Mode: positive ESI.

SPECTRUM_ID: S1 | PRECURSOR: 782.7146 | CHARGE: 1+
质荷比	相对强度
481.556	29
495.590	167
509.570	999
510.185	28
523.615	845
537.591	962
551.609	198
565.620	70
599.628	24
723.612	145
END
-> Best ion formula, uncertain: C48H96NO6+. This scan alone may not settle the call. Retention time: 70.0 min.

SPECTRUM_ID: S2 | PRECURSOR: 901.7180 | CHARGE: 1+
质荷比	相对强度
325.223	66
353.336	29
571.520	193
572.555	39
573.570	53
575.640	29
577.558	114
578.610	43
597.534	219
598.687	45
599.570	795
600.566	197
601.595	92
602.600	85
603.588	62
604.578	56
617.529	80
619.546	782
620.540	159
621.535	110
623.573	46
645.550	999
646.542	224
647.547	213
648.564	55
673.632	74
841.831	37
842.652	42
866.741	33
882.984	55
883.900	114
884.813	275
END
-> Best ion formula, uncertain: C57H98NaO6+. This scan alone may not settle the call. Retention time: 70.1 min.

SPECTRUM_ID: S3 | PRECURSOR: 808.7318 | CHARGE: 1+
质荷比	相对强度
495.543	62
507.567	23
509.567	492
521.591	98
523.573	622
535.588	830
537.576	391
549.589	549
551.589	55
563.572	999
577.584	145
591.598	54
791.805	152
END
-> Best ion formula, uncertain: C50H98NO6+. This scan alone may not settle the call. Retention time: 70.1 min.

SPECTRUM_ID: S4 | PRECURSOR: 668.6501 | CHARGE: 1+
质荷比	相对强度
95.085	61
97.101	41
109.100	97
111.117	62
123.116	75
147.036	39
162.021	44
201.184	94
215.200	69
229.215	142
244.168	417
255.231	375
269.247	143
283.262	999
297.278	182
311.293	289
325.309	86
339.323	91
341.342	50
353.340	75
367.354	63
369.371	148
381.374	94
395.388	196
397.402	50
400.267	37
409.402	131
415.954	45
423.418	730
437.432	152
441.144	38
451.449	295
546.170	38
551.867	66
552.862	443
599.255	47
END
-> C42H86NO4+; most likely C42H82O4 as [M+NH4]+. No structure assigned. Retention time: 70.2 min.
Peaks: 95.085 C7H11+; 97.101 C7H13+; 109.100 C8H13+; 111.117 C8H15+; 123.116 C9H15+; 201.184 C12H25O2+; 215.200 C13H27O2+; 229.215 C14H29O2+; 255.231 C16H31O2+; 269.247 C17H33O2+; 283.262 C18H35O2+; 297.278 C19H37O2+; 311.293 C20H39O2+; 325.309 C21H41O2+; 353.340 C23H45O2+; 369.371 C24H49O2+; 395.388 C26H51O2+; 397.402 C26H53O2+; 409.402 C27H53O2+; 423.418 C28H55O2+; 451.449 C30H59O2+

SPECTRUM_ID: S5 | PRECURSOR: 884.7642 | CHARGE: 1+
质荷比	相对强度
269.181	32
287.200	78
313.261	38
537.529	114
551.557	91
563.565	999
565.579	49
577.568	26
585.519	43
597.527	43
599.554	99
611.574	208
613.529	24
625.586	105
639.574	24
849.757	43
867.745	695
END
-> Best ion formula, uncertain: C56H102NO6+. This scan alone may not settle the call. Retention time: 70.2 min.

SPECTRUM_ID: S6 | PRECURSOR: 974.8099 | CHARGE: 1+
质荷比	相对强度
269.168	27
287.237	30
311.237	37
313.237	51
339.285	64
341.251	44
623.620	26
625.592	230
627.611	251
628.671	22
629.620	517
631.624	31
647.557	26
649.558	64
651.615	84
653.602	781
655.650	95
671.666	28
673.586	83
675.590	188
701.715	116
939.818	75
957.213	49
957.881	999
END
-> Best ion formula, uncertain: C63H108NO6+. This scan alone may not settle the call. Retention time: 70.4 min.
Peaks: 313.237 C18H33O4+; 625.592 C43H77O2+; 629.620 C43H81O2+; 653.602 C48H77+; 675.590 C43H79O5+; 701.715 C48H93O2+

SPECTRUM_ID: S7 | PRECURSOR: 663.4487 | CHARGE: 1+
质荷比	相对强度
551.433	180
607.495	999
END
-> The ion is C42H64O4P+. This scan alone may not settle the call. Some main peaks are unassigned, so the spectrum may be mixed. Retention time: 70.5 min.

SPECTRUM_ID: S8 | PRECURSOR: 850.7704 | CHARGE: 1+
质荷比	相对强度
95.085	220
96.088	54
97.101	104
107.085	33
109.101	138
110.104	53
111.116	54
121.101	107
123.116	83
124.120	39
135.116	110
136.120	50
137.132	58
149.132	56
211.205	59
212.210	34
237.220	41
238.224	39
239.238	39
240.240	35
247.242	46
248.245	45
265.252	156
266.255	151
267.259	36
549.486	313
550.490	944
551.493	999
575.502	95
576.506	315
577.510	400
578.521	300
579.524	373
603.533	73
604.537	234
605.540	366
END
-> Best ion formula, uncertain: C53H102NO6+. What was isolated is the M+2 isotope of that ion. Retention time: 70.5 min.

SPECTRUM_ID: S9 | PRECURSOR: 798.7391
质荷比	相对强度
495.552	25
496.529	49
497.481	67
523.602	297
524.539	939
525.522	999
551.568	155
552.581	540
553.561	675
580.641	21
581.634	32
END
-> Best ion formula, uncertain: C49H98NO6+. What was isolated is the M+2 isotope of that ion. Retention time: 70.5 min.

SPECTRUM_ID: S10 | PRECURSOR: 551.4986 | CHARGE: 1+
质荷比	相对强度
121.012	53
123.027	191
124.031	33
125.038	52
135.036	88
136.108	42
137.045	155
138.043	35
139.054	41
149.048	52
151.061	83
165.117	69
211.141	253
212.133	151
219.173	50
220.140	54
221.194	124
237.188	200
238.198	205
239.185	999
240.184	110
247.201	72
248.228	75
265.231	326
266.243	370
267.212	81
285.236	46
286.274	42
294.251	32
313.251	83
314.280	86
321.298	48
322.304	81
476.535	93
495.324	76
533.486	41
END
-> Best ion formula, uncertain: C35H67O4+. This scan alone may not settle the call. Retention time: 70.6 min.

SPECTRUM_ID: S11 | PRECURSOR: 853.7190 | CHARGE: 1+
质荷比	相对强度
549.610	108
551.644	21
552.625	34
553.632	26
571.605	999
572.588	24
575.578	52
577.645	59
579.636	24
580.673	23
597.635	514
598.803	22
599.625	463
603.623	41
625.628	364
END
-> The ion is C53H98NaO6+. This scan alone may not settle the call. Retention time: 70.6 min.

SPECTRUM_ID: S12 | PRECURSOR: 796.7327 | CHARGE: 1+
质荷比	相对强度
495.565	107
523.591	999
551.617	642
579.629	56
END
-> The ion is C49H98NO6+. This scan alone may not settle the call. Retention time: 70.6 min.

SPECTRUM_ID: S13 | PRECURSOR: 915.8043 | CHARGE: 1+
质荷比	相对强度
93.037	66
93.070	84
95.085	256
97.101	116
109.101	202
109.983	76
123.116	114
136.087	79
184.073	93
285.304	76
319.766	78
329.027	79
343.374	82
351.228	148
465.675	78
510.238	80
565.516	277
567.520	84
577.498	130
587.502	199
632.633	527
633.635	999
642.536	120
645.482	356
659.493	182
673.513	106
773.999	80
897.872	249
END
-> Best ion formula, uncertain: C57H107N2O6+. This ion alone may not settle the call. Retention time: 70.7 min.

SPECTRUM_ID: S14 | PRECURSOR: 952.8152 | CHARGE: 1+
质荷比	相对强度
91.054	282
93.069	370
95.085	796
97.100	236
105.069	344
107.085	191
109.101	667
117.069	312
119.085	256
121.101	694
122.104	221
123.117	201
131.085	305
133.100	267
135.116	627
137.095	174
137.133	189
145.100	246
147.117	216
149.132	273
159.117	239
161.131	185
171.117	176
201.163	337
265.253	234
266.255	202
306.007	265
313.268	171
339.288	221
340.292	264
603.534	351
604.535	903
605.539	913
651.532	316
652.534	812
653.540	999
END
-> The ion is C61H108NO6+. Class: Glycerolipids. What was isolated is the M+2 isotope of that ion. Retention time: 70.7 min.

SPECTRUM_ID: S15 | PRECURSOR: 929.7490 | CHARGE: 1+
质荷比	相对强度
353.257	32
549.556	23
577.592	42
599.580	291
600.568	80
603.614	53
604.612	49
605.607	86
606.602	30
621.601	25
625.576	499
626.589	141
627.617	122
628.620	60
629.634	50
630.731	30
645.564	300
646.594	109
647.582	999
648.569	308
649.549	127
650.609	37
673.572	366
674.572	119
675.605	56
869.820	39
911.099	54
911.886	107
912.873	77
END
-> The ion is C59H102NaO6+. This scan alone may not settle the call. Retention time: 70.7 min.

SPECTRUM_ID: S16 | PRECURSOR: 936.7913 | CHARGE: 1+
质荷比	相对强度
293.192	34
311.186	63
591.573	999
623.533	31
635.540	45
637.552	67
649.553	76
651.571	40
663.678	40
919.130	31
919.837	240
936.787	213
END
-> The ion is C60H106NO6+. Class: Glycerolipids. This scan alone may not settle the call. Retention time: 70.8 min.
Peaks: 311.186 C17H27O5+; 591.573 C42H73N+•; 635.540 C43H71O3+; 637.552 C43H73O3+; 649.553 C44H73O3+; 651.571 C44H75O3+

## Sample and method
Sample origin: Homo sapiens
MS platform: LTQ Orbitrap Velos
Time: 24 hours
Treatment: MERS-CoV delta16 mutant infection
Material: Calu-3 2B4 cells
Method: lipidomics, positive mode
Study: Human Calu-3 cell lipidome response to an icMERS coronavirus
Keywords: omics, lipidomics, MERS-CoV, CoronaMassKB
